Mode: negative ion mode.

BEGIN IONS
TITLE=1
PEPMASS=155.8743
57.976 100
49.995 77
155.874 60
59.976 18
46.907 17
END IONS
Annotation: Reads as inorganic or metal-containing ion. Retention time: 360 s. Collision energy 77.

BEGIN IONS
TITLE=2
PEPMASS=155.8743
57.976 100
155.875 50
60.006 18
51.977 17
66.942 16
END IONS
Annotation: Reads as inorganic or metal-containing ion. Retention time: 508 s. Collision energy 77.

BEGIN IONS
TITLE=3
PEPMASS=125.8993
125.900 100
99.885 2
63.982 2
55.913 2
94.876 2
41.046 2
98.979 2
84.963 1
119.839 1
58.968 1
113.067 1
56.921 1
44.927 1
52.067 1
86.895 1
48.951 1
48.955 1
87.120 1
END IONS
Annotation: Reads as inorganic or metal-containing ion. Retention time: 524 s. Collision energy 77.

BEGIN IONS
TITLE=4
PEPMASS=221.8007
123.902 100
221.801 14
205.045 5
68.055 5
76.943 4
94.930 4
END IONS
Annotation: Reads as inorganic or metal-containing ion. Retention time: 658 s. Collision energy 77.

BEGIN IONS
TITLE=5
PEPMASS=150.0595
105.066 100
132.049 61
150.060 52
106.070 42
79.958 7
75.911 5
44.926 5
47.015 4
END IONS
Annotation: Mass differences fit H2O to 132.049. No formula scored well. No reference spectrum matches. Retention time: 692 s. Collision energy 77.

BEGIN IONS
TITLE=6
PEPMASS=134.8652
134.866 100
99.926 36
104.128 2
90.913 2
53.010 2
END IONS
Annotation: Reads as inorganic or metal-containing ion. The spectrum may be mixed. Retention time: 808 s. Collision energy 77.

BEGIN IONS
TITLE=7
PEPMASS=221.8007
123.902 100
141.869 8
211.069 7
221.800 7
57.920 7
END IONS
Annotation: Reads as inorganic or metal-containing ion. Retention time: 917 s. Collision energy 77.

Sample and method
MS platform: Thermo Orbitrap Exploris 240
Preparation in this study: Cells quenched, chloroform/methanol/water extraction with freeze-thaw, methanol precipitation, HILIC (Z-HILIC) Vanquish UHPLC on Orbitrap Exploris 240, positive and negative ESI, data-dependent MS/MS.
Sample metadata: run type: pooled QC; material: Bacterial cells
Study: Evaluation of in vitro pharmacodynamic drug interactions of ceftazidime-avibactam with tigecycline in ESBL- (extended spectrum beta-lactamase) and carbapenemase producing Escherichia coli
